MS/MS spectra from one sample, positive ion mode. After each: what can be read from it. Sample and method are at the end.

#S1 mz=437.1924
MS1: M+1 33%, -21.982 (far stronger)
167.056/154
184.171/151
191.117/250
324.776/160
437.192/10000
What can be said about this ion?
Ion formula probably C24H30NaO6+. This ion alone may not settle the call. RT 46 s. CE 50.

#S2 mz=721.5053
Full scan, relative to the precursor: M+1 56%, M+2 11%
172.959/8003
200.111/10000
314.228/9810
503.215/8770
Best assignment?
Ion formula probably C44H70N2O4P+. This ion alone may not settle the call. Some main peaks are unassigned, so the spectrum may be mixed. RT 44 s. CE 50.

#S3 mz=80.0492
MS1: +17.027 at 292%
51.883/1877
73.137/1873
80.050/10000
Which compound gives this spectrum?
Ion formula probably C5H6N+. This ion alone may not settle the call. RT 18 s. CE 50.

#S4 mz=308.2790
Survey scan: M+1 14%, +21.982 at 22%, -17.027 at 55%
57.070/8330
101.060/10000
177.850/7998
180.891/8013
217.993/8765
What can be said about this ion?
The ion is C16H38NO4+. A better scan would help confirm this. Some main peaks are unassigned, so the spectrum may be mixed. RT 47 s. CE 50.

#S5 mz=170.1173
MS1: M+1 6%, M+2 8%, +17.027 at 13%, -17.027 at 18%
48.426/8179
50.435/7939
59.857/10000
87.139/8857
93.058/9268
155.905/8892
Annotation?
The ion is C9H16NO2+. A better scan would help confirm this. Some main peaks are unassigned, so the spectrum may be mixed. RT 5 s. CE 50.

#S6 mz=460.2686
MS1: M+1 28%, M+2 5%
57.033/159
69.033/713 (C4H5O+)
81.033/126
83.049/262
85.028/236
91.054/418 (C7H7+)
107.085/1885 (C8H11+)
111.044/208
119.085/10000 (C9H11+)
129.054/280
133.065/189
135.080/2507 (C9H11O+)
147.065/153
281.138/139
Which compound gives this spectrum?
Ion formula probably C26H38NO6+. A better scan would help confirm this. RT 44 s. CE 50.

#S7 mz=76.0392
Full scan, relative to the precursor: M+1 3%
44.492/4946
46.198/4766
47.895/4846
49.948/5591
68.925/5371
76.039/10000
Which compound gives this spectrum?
The ion is C2H6NO2+. A better scan would help confirm this. Some main peaks are unassigned, so the spectrum may be mixed. RT 2 s. CE 50.

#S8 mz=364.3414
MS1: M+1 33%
57.070/8833 (C4H9+)
89.060/10000
105.846/5298
127.926/5327
130.861/6025
Which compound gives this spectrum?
Tentatively 2-[2-(2-tetradecoxyethoxy)ethoxy]ethanol, CCCCCCCCCCCCCCOCCOCCOCCO or a related isomer (C20H42O4, [M+NH4]+). A better scan would help confirm this. RT 46 s. CE 50.
Structure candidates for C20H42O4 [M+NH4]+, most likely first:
- 2-[2-(2-tetradecoxyethoxy)ethoxy]ethanol, CCCCCCCCCCCCCCOCCOCCOCCO, p=62%
- none of these, p=38%

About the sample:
Organism or sample type: Homo sapiens (uninfected)
MS platform: Thermo Orbitrap Exploris 240
Dose: 41 µM
Time: 8 h
Health: uninfected
Material: red blood cells
Run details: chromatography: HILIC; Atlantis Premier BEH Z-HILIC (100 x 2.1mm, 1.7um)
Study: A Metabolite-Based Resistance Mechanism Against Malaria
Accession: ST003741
